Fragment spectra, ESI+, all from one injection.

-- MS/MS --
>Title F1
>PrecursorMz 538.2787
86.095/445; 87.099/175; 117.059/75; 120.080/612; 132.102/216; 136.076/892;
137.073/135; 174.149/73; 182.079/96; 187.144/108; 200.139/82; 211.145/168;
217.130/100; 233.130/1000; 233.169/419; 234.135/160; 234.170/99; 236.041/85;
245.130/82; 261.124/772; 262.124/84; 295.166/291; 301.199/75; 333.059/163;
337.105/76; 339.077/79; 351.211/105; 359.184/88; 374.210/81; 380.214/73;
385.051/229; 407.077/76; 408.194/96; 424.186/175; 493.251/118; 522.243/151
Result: Small ions: 174.149 C9H20NO2+, 136.076 C8H10NO+, 120.080 C8H10N+. Eluted at 203 s.

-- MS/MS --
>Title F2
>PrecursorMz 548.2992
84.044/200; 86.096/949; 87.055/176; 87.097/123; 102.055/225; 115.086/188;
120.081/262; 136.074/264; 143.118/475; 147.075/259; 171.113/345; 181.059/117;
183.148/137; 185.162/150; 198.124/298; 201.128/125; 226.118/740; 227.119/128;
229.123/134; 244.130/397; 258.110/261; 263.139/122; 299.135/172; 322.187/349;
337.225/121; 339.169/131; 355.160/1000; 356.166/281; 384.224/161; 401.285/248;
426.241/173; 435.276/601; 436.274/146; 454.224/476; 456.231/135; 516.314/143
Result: Small ions: 143.118 C7H15N2O+, 120.081 C8H10N+, 115.086 C5H11N2O+, 102.055 C4H8NO2+, 87.055 C3H7N2O+, 86.096 C5H12N+, 84.044 C4H6NO+. Eluted at 191 s.

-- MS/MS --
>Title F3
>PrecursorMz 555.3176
86.095/833 = C5H12N+; 87.100/107; 101.073/92; 116.072/61; 120.080/1000 = C8H10N+; 121.081/64;
136.077/206; 165.052/55; 169.136/43; 182.083/99; 185.167/39; 195.114/71;
197.135/48; 199.183/206; 200.184/36; 201.127/56 = C14H17O+; 203.122/53; 227.171/38;
233.166/939; 234.169/209; 245.134/46; 251.074/66; 261.159/354 = C15H21N2O2+; 262.163/94;
291.161/46; 295.164/223 = C15H23N2O4+; 296.165/52; 305.091/40; 323.166/41; 378.180/58 = C22H24N3O3+ (C8H19NO3 lost);
392.202/44; 410.198/43; 441.214/38; 471.242/54; 477.223/47; 548.296/46
Result: Tentative composition C30H43N4O6+. A better scan would help confirm this. Eluted at 180 s.

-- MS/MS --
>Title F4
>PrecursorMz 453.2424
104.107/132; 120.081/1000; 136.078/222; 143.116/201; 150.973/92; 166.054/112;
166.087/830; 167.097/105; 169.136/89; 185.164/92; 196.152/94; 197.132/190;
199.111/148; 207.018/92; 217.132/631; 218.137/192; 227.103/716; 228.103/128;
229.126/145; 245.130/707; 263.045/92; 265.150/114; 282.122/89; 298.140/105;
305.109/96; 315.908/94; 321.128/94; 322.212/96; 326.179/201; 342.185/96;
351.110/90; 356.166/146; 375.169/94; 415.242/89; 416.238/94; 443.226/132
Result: Small ions: 166.087 C9H12NO2+, 120.081 C8H10N+, 104.107 C5H14NO+. Eluted at 192 s.

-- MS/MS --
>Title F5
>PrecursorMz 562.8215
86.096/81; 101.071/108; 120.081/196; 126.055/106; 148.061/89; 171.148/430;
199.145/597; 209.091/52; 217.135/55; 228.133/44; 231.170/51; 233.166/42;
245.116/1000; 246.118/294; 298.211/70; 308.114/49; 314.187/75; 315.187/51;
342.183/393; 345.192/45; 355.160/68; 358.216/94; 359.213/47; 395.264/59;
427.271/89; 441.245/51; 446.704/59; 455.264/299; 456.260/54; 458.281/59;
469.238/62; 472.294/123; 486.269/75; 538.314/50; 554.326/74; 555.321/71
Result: Small ions: 126.055 C6H8NO2+, 120.081 C8H10N+, 101.071 C4H9N2O+, 86.096 C5H12N+. Eluted at 185 s.

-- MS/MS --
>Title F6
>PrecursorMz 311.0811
92.049/257 = C6H6N+ (piece *c1ccc(N)cc1); 93.054/34; 108.044/462 = C6H6NO+; 127.050/36; 141.053/37; 154.061/89 = C6H8N3O2+ (piece *Nc1cc(OC)nc(OC)n1);
155.068/73; 156.011/385 = C6H6NO2S+ (piece *S(=O)(=O)c1ccc(N)cc1); 156.077/1000 = C6H10N3O2+ (piece *Nc1cc(OC)nc(OC)n1); 157.014/39; 157.079/57; 173.058/56;
218.022/91 = C6H8N3O4S+ (piece *S(=O)(=O)Nc1cc(OC)nc(OC)n1); 230.079/44; 245.103/145 = C12H13N4O2+ (H2O2S lost); 311.082/265 = C12H15N4O4S+ (precursor)
Result: [M+H]+ of C12H14N4O4S, probably Sulfadimethoxine, COc1cc(NS(=O)(=O)c2ccc(N)cc2)nc(OC)n1. Likely class: Benzene and substituted derivatives. Eluted at 201 s.
Possible structures for C12H14N4O4S [M+H]+ (probability): Sulfadimethoxine, COc1cc(NS(=O)(=O)c2ccc(N)cc2)nc(OC)n1: 79%; sulphamoprine, COc1cc(OC)nc(NS(=O)(=O)c2ccc(N)cc2)n1: 9%; Sulfadoxine, COc1ncnc(NS(=O)(=O)c2ccc(N)cc2)c1OC: 5%; none of these: 7%

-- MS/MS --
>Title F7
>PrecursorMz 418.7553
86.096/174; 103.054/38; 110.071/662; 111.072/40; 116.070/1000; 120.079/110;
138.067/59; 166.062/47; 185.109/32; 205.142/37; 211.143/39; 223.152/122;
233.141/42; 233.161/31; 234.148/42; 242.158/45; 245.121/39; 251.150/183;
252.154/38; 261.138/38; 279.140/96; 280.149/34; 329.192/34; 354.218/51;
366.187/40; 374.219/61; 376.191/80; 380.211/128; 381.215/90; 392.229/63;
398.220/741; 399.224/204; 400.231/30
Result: Small ions: 116.070 C5H10NO2+, 86.096 C5H12N+. Eluted at 179 s.

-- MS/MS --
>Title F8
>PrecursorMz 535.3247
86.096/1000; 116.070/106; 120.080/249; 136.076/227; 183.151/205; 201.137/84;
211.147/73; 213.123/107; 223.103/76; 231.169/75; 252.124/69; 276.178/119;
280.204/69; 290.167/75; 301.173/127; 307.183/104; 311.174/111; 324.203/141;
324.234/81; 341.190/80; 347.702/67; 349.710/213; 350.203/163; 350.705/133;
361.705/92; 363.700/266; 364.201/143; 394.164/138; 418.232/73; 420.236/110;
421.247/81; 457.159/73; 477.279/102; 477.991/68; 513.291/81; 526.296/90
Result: Small ions: 136.076 C8H10NO+, 116.070 C5H10NO2+, 86.096 C5H12N+. Eluted at 187 s.

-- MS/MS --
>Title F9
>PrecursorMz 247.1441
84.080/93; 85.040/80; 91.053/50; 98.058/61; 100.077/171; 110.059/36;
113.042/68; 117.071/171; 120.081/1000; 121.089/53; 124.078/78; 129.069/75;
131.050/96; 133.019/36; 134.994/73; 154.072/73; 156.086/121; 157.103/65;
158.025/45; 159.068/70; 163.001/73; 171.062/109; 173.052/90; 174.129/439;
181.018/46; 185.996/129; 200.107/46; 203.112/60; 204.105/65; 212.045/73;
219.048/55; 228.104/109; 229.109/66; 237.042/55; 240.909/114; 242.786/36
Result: Tentative composition C14H19N2O2+. Eluted at 181 s.

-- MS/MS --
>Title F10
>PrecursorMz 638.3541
86.096/157 = C5H12N+; 116.070/727 = C5H10NO2+; 120.079/59; 136.073/58; 143.116/61; 169.133/155 = C9H17N2O+;
173.092/1000 = C7H13N2O3+; 174.098/104; 197.130/105; 199.084/101; 213.163/51 = C16H21+; 230.139/51;
233.164/159 = C14H21N2O+; 241.154/52 = C12H21N2O3+; 249.170/82; 258.112/65 = C15H16NO3+; 261.161/166 = C15H21N2O2+; 286.177/120;
292.127/178; 310.213/76 = C16H28N3O3+; 327.146/64; 374.223/57; 375.259/57 = C17H35N4O5+; 405.213/76 = C20H29N4O5+;
421.166/82 = C25H25O6+; 437.204/64; 454.239/63; 479.975/57; 482.296/172 = C23H40N5O6+ (C11H8O lost); 518.306/51;
518.542/63; 534.212/59; 534.252/81; 602.018/84; 617.294/81; 626.321/57
Result: Tentative composition C34H48N5O7+. This spectrum alone may not be enough to confirm it. Eluted at 193 s.

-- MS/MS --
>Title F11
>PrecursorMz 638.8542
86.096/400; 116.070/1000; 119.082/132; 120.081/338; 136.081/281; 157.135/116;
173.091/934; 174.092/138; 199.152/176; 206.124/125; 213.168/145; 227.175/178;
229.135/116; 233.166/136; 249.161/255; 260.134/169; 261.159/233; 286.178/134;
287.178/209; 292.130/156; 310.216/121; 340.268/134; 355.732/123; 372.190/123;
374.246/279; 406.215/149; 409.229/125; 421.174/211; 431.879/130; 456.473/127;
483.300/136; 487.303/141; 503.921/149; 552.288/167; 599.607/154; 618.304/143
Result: Small ions: 120.081 C8H10N+, 116.070 C5H10NO2+, 86.096 C5H12N+. Eluted at 193 s.

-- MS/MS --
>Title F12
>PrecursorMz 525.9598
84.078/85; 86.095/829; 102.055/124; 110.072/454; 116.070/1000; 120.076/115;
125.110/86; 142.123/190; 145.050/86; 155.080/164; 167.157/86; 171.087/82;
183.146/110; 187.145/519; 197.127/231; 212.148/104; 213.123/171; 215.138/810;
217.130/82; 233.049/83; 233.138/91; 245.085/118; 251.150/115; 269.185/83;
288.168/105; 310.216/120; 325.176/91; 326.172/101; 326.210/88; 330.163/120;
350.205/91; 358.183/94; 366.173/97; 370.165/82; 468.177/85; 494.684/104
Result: Small ions: 171.087 C6H11N4O2+, 142.123 C8H16NO+, 116.070 C5H10NO2+, 102.055 C4H8NO2+. Eluted at 197 s.

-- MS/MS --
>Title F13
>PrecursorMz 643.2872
86.096/195 = C5H12N+; 87.098/92; 110.068/87; 120.081/112 = C8H10N+; 129.065/61 = C5H9N2O2+; 129.101/93 = C6H13N2O+;
136.074/164 = C6H8N4+•; 159.092/1000 = C10H11N2+; 160.092/151; 170.059/120 = C11H8NO+; 183.146/91; 187.086/151 = C11H11N2O+;
187.111/64 = C13H15O+; 197.109/82; 203.107/93 = C13H15O2+; 216.159/65 = C11H22NO3+; 252.154/83 = C9H22N3O5+; 253.099/64;
256.124/73 = C6H18N5O6+; 268.168/87; 273.098/80 = C13H13N4O3+; 277.136/89; 300.161/131 = C21H20N2+•; 315.147/208;
322.158/142 = C24H20N+; 333.127/70 = C25H17O+; 340.168/65 = C24H22NO+; 341.158/69; 474.817/67; 503.719/70;
518.243/85 = C33H32N3O3+ (CH7N3O4 lost); 558.870/62; 579.330/70; 581.076/75; 602.026/171; 614.752/63
Result: Tentative composition C34H39N6O7+. Eluted at 180 s.
Possible structures for C34H38N6O7 [M+H]+ (probability): Gln-Phe-Trp-Tyr, NC(=O)CCC(N)C(=O)NC(Cc1ccccc1)C(=O)NC(Cc1c[nH]c2ccccc12)C(=O)NC(Cc1ccc(O)cc1)C(=O)O: 14%; NC(=O)CCC(N)C(=O)NC(Cc1c[nH]c2ccccc12)C(=O)NC(Cc1ccc(O)cc1)C(=O)NC(Cc1ccccc1)C(=O)O (in silico): 4%; none of these: 82%

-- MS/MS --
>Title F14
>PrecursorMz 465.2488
86.095/567; 110.072/85; 120.081/330 = C8H10N+; 121.081/135; 130.063/137; 132.080/288 = C9H10N+;
141.102/1000 = C7H13N2O+; 142.106/253; 143.113/83; 144.080/452 = C10H10N+; 145.082/87; 154.119/114;
158.090/98; 159.091/857 = C10H11N2+; 166.088/122; 170.062/85; 171.121/133; 185.093/87;
187.086/247 = C11H11N2O+; 198.854/91; 205.095/98; 217.138/89; 227.161/139; 245.188/85;
250.047/87; 272.174/390 = C16H22N3O+ (C10H11NO3 lost); 273.182/156 = C16H23N3O+•; 289.160/100; 294.113/85 = C18H16NO3+ (C8H17N3O lost); 308.105/127;
333.174/85; 335.143/652; 336.145/93; 356.177/127; 369.085/93; 455.154/85
Result: Tentatively CC(C)CC(N)C(=O)NC(Cc1c[nH]c2ccccc12)C(=O)NC(Cc1ccccc1)C(=O)O or a related isomer (C26H32N4O4, [M+H]+). Eluted at 190 s.
Possible structures for C26H32N4O4 [M+H]+ (probability): CC(C)CC(N)C(=O)NC(Cc1c[nH]c2ccccc12)C(=O)NC(Cc1ccccc1)C(=O)O: 23%; CCC(C)C(NC(=O)C(N)Cc1c[nH]c2ccccc12)C(=O)NC(Cc1ccccc1)C(=O)O: 13%; CC(C)CC(NC(=O)C(N)Cc1c[nH]c2ccccc12)C(=O)NC(Cc1ccccc1)C(=O)O: 7%; CCC(C)C(N)C(=O)NC(Cc1c[nH]c2ccccc12)C(=O)NC(Cc1ccccc1)C(=O)O: 6%; CC(C)CC(NC(=O)C(N)Cc1ccccc1)C(=O)NC(Cc1c[nH]c2ccccc12)C(=O)O: 3%; none of these: 48%

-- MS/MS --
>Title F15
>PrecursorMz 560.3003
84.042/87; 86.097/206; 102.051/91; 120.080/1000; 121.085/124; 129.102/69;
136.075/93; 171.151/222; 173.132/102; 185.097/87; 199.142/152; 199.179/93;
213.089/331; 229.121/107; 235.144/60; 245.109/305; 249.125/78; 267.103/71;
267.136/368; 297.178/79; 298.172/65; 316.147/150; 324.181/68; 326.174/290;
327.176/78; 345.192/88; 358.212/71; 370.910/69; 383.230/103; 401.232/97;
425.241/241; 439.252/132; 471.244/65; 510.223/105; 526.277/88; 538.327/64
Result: Small ions: 173.132 C13H17+, 129.102 C6H13N2O+, 120.080 C8H10N+, 86.097 C5H12N+. Eluted at 189 s.

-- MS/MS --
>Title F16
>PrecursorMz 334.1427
91.054/121 = C7H7+; 93.069/70 = C7H9+; 103.053/207; 107.050/93 = C7H7O+; 119.052/40; 120.081/1000 = C8H10N+;
130.065/62 = C9H8N+; 136.075/620 = C8H10NO+ (C13H10O2 lost); 195.997/32; 213.076/32; 250.110/39; 266.101/34;
273.125/38; 276.086/41; 276.878/32; 280.124/50; 300.082/33; 302.141/39;
307.105/34; 332.150/37
Result: C21H20NO3+; most likely C21H19NO3 as [M+H]+. No structure assigned. A better scan would help confirm this. Eluted at 179 s.
Possible structures for C21H19NO3 [M+H]+ (probability): CC(=O)NC(Cc1ccccc1)C(=O)Oc1ccc2ccccc2c1: 34%; 2-[(2-naphthalen-2-ylacetyl)amino]-3-phenylpropanoic acid, O=C(Cc1ccc2ccccc2c1)NC(Cc1ccccc1)C(=O)O: 4%; none of these: 62%

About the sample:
Species: Finegoldia magna
Instrument: maXis
Preparation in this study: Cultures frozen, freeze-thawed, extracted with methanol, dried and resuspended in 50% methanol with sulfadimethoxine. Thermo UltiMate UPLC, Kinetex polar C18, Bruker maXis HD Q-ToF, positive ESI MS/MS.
Sample metadata: medium: fecal culture medium with bile salts; extract: methanol; material: bacterial culture; time: 72 h anaerobic incubation; strain: Finegoldia magna SY01; method: polar C18 reverse phase, positive ESI, maXis Q-ToF
Dataset: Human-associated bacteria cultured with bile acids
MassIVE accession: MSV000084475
